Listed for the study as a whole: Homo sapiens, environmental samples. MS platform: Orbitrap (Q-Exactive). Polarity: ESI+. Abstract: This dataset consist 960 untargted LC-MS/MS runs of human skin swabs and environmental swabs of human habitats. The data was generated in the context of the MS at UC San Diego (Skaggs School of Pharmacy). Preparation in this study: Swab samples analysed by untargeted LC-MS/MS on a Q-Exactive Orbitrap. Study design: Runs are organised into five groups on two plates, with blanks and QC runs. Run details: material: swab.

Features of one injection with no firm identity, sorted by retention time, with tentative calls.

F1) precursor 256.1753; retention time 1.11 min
84.9611/4%
89.0602/100% [C4H9O2+ (*CCOCCO)]
90.0645/5%
99.0455/4%
131.0746/4%
133.0860/70% [C6H13O3+ (*CCOCCOCCO)]
134.0910/5%
151.0964/7% [C6H15O4+ (*OCCOCCOCCO)]
177.1123/10% [C8H17O4+ (*CCOCCOCCOCCO)]
195.1254/4%
216.0541/12%
239.1268/6%
239.1486/83% [C10H23O6+ (NH3 lost)]
240.1524/10%
Assignment: [M+NH4]+ of C10H22O6, probably pentaethylene glycol, OCCOCCOCCOCCOCCO. Likely class: Organooxygen compounds.
Chance of each structure for C10H22O6 [M+NH4]+: pentaethylene glycol, OCCOCCOCCOCCOCCO, p=0.89; something else, p=0.11

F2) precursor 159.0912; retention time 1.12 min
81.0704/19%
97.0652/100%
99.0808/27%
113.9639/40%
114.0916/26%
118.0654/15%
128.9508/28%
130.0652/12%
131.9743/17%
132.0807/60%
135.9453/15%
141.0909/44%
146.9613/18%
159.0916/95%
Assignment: Best ion formula, uncertain: C10H11N2+. This scan alone may not settle the call. Much of the strong signal is not assigned to this ion.

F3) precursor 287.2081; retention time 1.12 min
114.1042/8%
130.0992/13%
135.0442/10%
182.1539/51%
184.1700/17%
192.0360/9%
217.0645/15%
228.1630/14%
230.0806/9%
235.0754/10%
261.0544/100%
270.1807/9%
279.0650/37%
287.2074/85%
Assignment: Unassigned.

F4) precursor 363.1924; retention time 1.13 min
144.0824/3%
146.0600/19% [C9H8NO+]
151.0410/3%
159.0941/3%
188.0475/3%
188.0705/100% [C11H10NO2+ (C8H17NO3 lost)]
189.0740/15%
205.0970/31% [C11H13N2O2+ (C8H14O3 lost)]
206.1005/5%
303.0869/9%
303.1409/11%
Assignment: Best ion formula, uncertain: C19H27N2O5+.

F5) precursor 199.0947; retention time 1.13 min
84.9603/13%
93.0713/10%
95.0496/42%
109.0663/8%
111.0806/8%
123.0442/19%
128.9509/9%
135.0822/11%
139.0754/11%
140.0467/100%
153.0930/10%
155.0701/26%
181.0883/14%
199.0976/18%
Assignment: Best ion formula, uncertain: C8H16NaO4+. Another ion of the same compound would help confirm this. Much of the strong signal is not assigned to this ion.

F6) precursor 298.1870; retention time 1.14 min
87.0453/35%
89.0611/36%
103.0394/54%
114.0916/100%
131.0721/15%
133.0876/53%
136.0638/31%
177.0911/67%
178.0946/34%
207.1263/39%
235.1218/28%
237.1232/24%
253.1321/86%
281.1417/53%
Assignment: Ion formula C12H28NO7+; adduct and structure open. This scan alone may not settle the call.

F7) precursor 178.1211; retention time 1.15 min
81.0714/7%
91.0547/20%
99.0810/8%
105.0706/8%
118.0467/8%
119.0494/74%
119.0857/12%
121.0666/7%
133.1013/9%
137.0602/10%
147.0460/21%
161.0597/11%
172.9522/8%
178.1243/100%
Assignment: Fragments with one fitting formula: 133.1013 C10H13+, 119.0857 C9H11+, 99.0810 C6H11O+.

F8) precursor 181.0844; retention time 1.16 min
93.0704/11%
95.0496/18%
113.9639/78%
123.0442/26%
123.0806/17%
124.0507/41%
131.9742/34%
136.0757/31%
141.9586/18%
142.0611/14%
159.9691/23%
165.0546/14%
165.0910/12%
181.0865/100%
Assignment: Ion C10H13O3+, likely [M+H]+ of C10H12O3; structure open.

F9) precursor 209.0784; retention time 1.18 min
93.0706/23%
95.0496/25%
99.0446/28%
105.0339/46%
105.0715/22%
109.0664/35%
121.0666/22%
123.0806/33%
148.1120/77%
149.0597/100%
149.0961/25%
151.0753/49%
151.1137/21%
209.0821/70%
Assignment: Fragments with one fitting formula: 99.0446 C5H7O2+, 95.0496 C6H7O+, 93.0706 C7H9+.

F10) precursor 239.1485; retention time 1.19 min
89.0602/100% [C4H9O2+ (C6H14O4 lost)]
93.0714/5%
95.0505/7%
99.0444/9% [C5H7O2+ (C5H16O4 lost)]
105.0350/8%
119.0870/5%
123.0807/8%
133.0860/45% [C6H13O3+ (C4H10O3 lost)]
163.0754/8%
179.0699/6%
195.1256/12%
217.9592/6%
221.0832/5%
239.1522/9%
Assignment: Tentatively pentaethylene glycol, OCCOCCOCCOCCOCCO or a related isomer (C10H22O6, [M+H]+). This scan alone may not settle the call.
Chance of each structure for C10H22O6 [M+H]+: pentaethylene glycol, OCCOCCOCCOCCOCCO, p=0.39; something else, p=0.61

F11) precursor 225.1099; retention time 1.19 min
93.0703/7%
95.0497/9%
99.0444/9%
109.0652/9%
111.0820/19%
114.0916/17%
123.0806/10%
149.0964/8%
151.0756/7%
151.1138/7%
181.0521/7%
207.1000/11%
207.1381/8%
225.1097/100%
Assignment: Best ion formula, uncertain: C10H18NaO4+.

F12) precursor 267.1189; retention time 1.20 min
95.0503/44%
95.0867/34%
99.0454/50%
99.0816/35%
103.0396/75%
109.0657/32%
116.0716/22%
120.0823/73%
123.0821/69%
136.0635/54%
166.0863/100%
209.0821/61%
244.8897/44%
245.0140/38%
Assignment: Fragments with one fitting formula: 103.0396 C4H7O3+.

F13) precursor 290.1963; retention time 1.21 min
86.0977/7%
95.0504/13%
109.0661/8%
123.0441/59% [C7H7O2+ (C7H21NO3 lost)]
139.0389/100% [C7H7O3+ (C7H21NO2 lost)]
141.0926/5%
144.1035/12%
147.0461/19%
151.0754/26% [C9H11O2+ (C5H17NO3 lost)]
165.0569/17%
207.0659/9%
209.1201/17%
227.1288/7% [C12H19O4+ (C2H9NO lost)]
259.1151/51%
Assignment: Best ion formula, uncertain: C14H28NO5+. This scan alone may not settle the call.

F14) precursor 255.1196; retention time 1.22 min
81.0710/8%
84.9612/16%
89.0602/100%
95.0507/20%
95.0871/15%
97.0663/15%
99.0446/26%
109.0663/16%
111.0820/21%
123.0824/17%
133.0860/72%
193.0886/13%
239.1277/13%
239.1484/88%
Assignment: Fragments with one fitting formula: 133.0860 C6H13O3+, 99.0446 C5H7O2+, 89.0602 C4H9O2+. Possible markers: 133.0860 (polyethylene glycol unit), 89.0602 (polyethylene glycol unit).

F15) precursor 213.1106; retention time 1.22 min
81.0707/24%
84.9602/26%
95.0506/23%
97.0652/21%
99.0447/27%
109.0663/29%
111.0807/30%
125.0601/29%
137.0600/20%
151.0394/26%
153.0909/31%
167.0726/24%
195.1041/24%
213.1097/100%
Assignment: Best ion formula, uncertain: C9H18NaO4+. The call may need more than this one scan.

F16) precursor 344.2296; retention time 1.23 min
86.0978/11%
87.0446/28% [C4H7O2+]
89.0605/6% [C4H9O2+]
102.0927/17%
105.0346/6%
115.0876/4%
119.0503/5%
136.0757/100%
163.0779/12%
175.0986/14% [C11H13NO+•]
181.0506/6%
182.0547/5%
241.0772/5%
263.1511/4%
Assignment: Ion formula C14H34NO8+; adduct and structure open. This scan alone may not settle the call.

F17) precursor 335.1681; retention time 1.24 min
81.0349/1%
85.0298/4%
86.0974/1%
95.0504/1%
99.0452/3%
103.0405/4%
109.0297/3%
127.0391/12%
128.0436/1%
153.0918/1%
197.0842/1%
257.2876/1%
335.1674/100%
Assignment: Fragments with one fitting formula: 153.0918 C9H13O2+, 127.0391 C6H7O3+.

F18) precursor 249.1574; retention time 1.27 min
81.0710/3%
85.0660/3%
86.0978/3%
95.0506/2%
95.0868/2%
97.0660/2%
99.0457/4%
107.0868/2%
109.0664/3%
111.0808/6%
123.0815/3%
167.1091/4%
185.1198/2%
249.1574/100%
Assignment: Ion formula C12H22N2NaO2+; adduct and structure open. This scan alone may not settle the call.

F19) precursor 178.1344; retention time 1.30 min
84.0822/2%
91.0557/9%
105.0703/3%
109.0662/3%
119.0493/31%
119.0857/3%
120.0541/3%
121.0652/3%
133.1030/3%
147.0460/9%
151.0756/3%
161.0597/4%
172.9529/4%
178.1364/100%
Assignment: Fragments with one fitting formula: 121.0652 C8H9O+, 119.0857 C9H11+, 105.0703 C8H9+.

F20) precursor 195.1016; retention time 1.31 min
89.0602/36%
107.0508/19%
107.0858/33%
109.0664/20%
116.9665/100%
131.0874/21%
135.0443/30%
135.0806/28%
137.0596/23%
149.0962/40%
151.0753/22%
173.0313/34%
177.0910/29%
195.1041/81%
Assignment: Losses from the precursor: H2O to 177.0910, CH2O2 to 149.0962, C2H4O2 to 135.0806. Fragments with one fitting formula: 149.0962 C10H13O+, 135.0806 C9H11O+, 107.0858 C8H11+, 89.0602 C4H9O2+. Possible markers: 89.0602 (polyethylene glycol unit).

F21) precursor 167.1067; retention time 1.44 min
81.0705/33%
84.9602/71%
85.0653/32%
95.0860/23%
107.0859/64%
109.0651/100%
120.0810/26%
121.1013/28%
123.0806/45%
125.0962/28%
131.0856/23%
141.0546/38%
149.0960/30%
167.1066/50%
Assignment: Losses from the precursor: H2O to 149.0960, 2 H2O to 131.0856, CH2O2 to 121.1013, C2H4O2 to 107.0859. Fragments with one fitting formula: 121.1013 C9H13+, 120.0810 C8H10N+, 109.0651 C7H9O+, 107.0859 C8H11+, 95.0860 C7H11+, 85.0653 C5H9O+, 81.0705 C6H9+. Possible markers: 120.0810 (phenylalanine immonium).

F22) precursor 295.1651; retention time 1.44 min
86.0969/100% [C5H12N+]
87.1003/7%
119.0493/4% [C8H7O+ (C7H16N2O3 lost)]
120.0823/3%
136.0757/77% [C8H10NO+ (C7H13NO3 lost)]
137.0794/8%
165.0570/8%
166.0887/4%
182.0811/13% [C9H12NO3+ (C6H11NO lost)]
249.1638/3%
295.1657/8% [C15H23N2O4+ precursor]
Assignment: [M+H]+ of C15H22N2O4; probably Ile-Tyr, CCC(C)C(N)C(=O)NC(Cc1ccc(O)cc1)C(=O)O or a near isomer. Likely class: Carboxylic acids and derivatives.
Chance of each structure for C15H22N2O4 [M+H]+: H-Leu-Tyr-OH, CC(C)CC(N)C(=O)NC(Cc1ccc(O)cc1)C(=O)O, p=0.30; Ile-Tyr, CCC(C)C(N)C(=O)NC(Cc1ccc(O)cc1)C(=O)O, p=0.06; H-Tyr-Leu-OH, CC(C)CC(NC(=O)C(N)Cc1ccc(O)cc1)C(=O)O, p=0.06; something else, p=0.58

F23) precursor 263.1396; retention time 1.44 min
86.0970/9% [C5H12N+ (C9H7NO3 lost)]
87.0453/5%
104.0532/9%
109.0663/4%
120.0810/100% [C8H10N+ (C6H9NO3 lost)]
166.0878/3%
219.1523/4%
263.1391/48% [C14H19N2O3+ precursor]
Assignment: Ion C14H19N2O3+, likely [M+H]+ of C14H18N2O3; structure open.

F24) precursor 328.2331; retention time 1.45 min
86.0971/5%
89.0602/90% [C4H9O2+]
103.0403/4%
106.0503/11%
130.1591/56%
133.0860/67% [C6H13O3+ (C8H21NO4 lost)]
134.0893/6%
177.1121/25% [C8H17O4+ (C6H17NO3 lost)]
195.1256/6%
197.1311/5%
239.1529/7%
283.1468/5%
283.1749/100% [C12H27O7+ (C2H7N lost)]
284.1785/17%
Assignment: Best ion formula, uncertain: C14H34NO7+. Likely class: Organooxygen compounds. This scan alone may not settle the call.

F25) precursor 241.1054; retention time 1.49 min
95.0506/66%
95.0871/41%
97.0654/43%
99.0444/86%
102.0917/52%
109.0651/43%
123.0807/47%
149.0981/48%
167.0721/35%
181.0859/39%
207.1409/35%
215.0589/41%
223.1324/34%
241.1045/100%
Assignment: Fragments with one fitting formula: 109.0651 C7H9O+, 102.0917 C5H12NO+, 99.0444 C5H7O2+, 97.0654 C6H9O+.

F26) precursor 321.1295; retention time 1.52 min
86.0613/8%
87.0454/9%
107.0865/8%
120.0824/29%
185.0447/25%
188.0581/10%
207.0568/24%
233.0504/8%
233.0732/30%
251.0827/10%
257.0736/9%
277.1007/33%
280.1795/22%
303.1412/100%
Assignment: Unassigned.

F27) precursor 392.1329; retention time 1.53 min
123.0442/20% [C7H7O2+]
139.0390/12% [C7H7O3+]
147.0441/9% [C9H7O2+]
149.0233/69% [C8H5O3+]
150.0267/12%
151.0390/67% [C8H7O3+]
152.0425/6%
165.0569/8%
167.0341/8% [C8H7O4+]
181.0497/9% [C9H9O4+]
193.0526/5%
303.0535/5%
303.0861/100% [C16H15O6+ (C3H7NO2 lost)]
304.0894/20%
Assignment: Ion C19H22NO8+, likely [M+NH4]+ of C19H18O8; structure open.

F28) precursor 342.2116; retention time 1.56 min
81.0350/6%
89.0602/22% [C4H9O2+]
103.0394/10% [C4H7O3+]
105.0340/10% [C7H5O+]
120.0658/7%
133.0860/18% [C6H13O3+]
140.0469/7%
163.0754/15% [C10H11O2+ (C4H21NO6 lost)]
177.1123/7% [C8H17O4+ (C6H15NO4 lost)]
181.0494/100% [C9H9O4+ (C5H23NO4 lost)]
182.0559/8%
283.1752/16% [C12H27O7+ (C2H5NO lost)]
297.1546/7% [C12H25O8+ (C2H7N lost)]
325.0975/7%
Assignment: Best ion formula, uncertain: C14H32NO8+.

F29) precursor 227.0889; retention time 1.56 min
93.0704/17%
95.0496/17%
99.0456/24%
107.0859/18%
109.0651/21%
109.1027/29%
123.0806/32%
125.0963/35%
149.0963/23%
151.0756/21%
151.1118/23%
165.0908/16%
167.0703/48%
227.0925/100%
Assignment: No annotation.
